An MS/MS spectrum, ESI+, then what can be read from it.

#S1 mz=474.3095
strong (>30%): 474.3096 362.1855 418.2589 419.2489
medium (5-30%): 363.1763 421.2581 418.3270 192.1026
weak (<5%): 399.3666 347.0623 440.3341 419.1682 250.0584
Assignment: Likely formula C28H44NO3P ([M+H]+, ion C28H45NO3P+). This scan alone may not settle the call. Confidence 0.70. Elutes at 178 s.
Structure candidates for C28H44NO3P [M+H]+, most likely first: 13% CC(C)(C)c1ccc(OP(N)(=O)Oc2ccc(C(C)(C)C)cc2C(C)(C)C)c(C(C)(C)C)c1 (in silico); 87% something else
Peaks: 362.1855 C20H29NO3P+; 474.3096 C28H45NO3P+ precursor

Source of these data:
Organism or sample type: Antarctic bacteria
Instrument: Agilent QTOF
Medium: SCA
Treatment: untreated control
Title: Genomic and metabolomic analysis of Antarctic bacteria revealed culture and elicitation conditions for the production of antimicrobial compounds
